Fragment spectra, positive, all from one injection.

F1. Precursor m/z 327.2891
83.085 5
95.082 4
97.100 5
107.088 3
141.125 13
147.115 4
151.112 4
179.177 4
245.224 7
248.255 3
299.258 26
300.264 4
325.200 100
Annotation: Ion formula probably C20H39O3+. This scan alone may not settle the call. Some main peaks are unassigned, so the spectrum may be mixed. Elutes at 7.7 min.

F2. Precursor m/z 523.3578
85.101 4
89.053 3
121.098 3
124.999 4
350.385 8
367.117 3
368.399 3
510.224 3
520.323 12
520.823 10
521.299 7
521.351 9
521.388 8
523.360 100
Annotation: Ion formula probably C28H52NaO7+. This scan alone may not settle the call. Elutes at 7.7 min.

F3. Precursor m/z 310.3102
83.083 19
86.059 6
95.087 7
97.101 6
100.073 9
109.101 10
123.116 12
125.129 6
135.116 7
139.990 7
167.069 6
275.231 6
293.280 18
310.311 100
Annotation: Fragments with one fitting formula: 123.116 C9H15+, 109.101 C8H13+, 97.101 C7H13+. Elutes at 7.7 min.

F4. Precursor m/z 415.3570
111.116 4 C8H15+
123.081 3
151.074 100 C9H11O2+
152.078 12
177.091 7 C11H13O2+
191.105 27 C12H15O2+
205.123 7
415.356 10 C28H47O2+ (precursor)
Annotation: Ion formula probably C28H47O2+. This scan alone may not settle the call. Elutes at 7.8 min.
Chance of each structure for C28H46O2 [M+H]+: CC(C)=CCCC(C)CCCC(C)CCCC1(C)CCc2cc(O)c(C)c(C)c2O1, p=5%; CC(C)=CCCC(C)CCCC(C)CCCC1(C)CCc2c(C)c(O)cc(C)c2O1, p=3%; CC(=CCCC1(C)CCc2cc(O)c(C)c(C)c2O1)CCCC(C)CCCC(C)C, p=3%; CC(=CCCC(C)CCCC1(C)CCc2c(C)c(O)cc(C)c2O1)CCCC(C)C, p=3%; CC(=CCCC(C)CCCC1(C)CCc2cc(O)c(C)c(C)c2O1)CCCC(C)C, p=3%; not listed, p=83%

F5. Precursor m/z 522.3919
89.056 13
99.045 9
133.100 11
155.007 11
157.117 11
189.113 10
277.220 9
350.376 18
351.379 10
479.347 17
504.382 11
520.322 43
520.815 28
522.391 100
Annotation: Ion formula probably C27H57NO6P+. Elutes at 7.8 min.

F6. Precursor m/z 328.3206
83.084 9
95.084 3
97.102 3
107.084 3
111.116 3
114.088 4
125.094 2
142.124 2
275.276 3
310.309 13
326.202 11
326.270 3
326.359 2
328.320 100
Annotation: The ion is C20H42NO2+. Elutes at 7.8 min.

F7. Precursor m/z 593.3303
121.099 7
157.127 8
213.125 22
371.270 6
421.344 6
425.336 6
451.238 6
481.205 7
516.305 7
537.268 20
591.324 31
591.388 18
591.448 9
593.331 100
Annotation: No confident match or formula. Elutes at 7.8 min.

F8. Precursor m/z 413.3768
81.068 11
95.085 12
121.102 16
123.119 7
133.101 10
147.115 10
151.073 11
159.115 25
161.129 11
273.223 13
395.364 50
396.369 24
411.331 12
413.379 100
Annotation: Losses from the precursor: H2O to 395.364. Fragments with one fitting formula: 133.101 C10H13+, 95.085 C7H11+. Elutes at 7.8 min.

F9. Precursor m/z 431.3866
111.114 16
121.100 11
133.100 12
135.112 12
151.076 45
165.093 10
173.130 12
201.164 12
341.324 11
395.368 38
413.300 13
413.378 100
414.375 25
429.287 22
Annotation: The ion is C29H51O2+. This scan alone may not settle the call. Elutes at 7.8 min.

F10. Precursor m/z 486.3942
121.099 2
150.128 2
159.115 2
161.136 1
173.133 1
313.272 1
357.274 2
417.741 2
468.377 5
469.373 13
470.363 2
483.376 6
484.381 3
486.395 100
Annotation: Fragments with one fitting formula: 159.115 C12H15+. Elutes at 7.9 min.

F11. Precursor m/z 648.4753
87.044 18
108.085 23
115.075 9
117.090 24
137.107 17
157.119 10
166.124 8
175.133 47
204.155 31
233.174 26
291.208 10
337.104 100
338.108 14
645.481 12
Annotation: Fragments with one fitting formula: 137.107 C8H13N2+, 115.075 C6H11O2+, 87.044 C4H7O2+. Elutes at 7.9 min.

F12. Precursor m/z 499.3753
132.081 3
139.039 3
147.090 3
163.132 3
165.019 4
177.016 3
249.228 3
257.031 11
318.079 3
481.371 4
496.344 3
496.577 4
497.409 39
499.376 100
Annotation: Fragments with one fitting formula: 163.132 C8H19O3+, 132.081 C9H10N+. Elutes at 7.9 min.

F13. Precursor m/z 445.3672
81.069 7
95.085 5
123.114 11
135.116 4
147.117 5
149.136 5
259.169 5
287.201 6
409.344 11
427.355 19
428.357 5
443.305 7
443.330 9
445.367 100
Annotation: The ion is C29H49O3+. Elutes at 7.9 min.

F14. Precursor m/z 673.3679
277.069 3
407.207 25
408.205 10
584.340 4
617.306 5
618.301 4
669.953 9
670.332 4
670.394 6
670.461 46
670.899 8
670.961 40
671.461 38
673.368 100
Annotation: Ion formula probably C39H54NaO8+. This ion alone may not settle the call. Elutes at 7.9 min.

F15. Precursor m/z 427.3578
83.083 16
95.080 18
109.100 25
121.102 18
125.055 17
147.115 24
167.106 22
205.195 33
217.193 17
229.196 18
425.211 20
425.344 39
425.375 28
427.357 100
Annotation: Ion formula probably C29H47O2+. This scan alone may not settle the call. Elutes at 7.9 min.

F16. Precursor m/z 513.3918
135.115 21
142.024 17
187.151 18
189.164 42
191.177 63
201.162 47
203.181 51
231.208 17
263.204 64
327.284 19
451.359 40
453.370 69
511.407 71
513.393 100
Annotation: Ion formula probably C33H53O4+. Some main peaks are unassigned, so the spectrum may be mixed. Elutes at 7.9 min.

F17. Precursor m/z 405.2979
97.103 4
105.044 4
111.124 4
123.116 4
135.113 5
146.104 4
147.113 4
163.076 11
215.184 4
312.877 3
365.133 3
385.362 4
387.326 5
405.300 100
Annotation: Fragments with one fitting formula: 123.116 C9H15+, 105.044 C6H5N2+. Elutes at 8.0 min.

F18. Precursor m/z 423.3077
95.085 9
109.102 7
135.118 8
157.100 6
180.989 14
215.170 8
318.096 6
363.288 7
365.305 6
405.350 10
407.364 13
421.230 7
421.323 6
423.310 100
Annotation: Fragments with one fitting formula: 157.100 C12H13+, 95.085 C7H11+. Elutes at 8.0 min.

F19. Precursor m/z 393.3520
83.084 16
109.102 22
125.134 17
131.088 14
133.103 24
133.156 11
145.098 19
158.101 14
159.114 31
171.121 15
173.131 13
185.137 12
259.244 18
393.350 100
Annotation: Ion formula probably C29H45+. This scan alone may not settle the call. Elutes at 8.0 min.

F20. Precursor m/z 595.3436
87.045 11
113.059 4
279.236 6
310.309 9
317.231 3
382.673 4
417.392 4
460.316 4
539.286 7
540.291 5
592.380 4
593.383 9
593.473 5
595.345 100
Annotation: Ion formula probably C30H52NaO10+. This ion alone may not settle the call. Elutes at 8.0 min.

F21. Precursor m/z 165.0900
106.032 7
124.087 8
137.095 18 C9H13O+ (CO lost)
148.081 4
165.090 100 C10H13O2+ (precursor)
Annotation: Ion formula probably C10H13O2+. This scan alone may not settle the call. Elutes at 8.0 min.

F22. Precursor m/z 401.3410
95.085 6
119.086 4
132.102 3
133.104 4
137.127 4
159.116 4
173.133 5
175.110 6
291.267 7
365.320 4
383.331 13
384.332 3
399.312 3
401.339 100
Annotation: Fragments with one fitting formula: 159.116 C12H15+, 95.085 C7H11+. Elutes at 8.0 min.

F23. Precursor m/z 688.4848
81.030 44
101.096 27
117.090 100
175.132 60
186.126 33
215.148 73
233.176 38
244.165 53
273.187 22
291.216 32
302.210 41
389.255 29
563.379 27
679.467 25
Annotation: Fragments with one fitting formula: 101.096 C6H13O+. Elutes at 8.0 min.

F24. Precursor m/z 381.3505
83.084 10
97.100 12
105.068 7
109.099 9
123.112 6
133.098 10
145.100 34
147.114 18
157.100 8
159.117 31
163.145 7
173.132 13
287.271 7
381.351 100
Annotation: The ion is C28H45+. This scan alone may not settle the call. Elutes at 8.1 min.

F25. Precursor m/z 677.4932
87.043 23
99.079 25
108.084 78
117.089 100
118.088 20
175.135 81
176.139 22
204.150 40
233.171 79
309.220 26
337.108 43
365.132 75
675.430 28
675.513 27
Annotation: Fragments with one fitting formula: 87.043 C4H7O2+. Elutes at 8.1 min.

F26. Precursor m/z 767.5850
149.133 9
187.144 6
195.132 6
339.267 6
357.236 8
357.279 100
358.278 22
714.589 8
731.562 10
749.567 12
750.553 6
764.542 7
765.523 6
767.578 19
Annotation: The ion is C48H79O7+. This scan alone may not settle the call. Elutes at 8.1 min.

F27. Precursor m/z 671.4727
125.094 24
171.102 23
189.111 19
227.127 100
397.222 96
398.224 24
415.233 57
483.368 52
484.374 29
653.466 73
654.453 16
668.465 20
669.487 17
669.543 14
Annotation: The ion is C37H67O10+. This scan alone may not settle the call. Elutes at 8.1 min.

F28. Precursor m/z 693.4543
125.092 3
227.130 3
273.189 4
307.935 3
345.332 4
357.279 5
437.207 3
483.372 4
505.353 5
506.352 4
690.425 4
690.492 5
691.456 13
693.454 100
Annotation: The ion is C37H66NaO10+. This scan alone may not settle the call. Elutes at 8.1 min.

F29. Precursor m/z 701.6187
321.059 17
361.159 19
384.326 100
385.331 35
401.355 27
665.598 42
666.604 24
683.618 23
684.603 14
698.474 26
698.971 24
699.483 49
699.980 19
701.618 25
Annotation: Ion formula probably C44H81N2O4+. Elutes at 8.2 min.

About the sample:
Organism: Homo sapiens
Instrument: maXis
Study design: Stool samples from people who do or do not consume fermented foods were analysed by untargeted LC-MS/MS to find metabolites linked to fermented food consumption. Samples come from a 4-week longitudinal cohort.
Material: feces
Data set: Danone fermentation study
Tags: fecal, fermentation, fermented foods
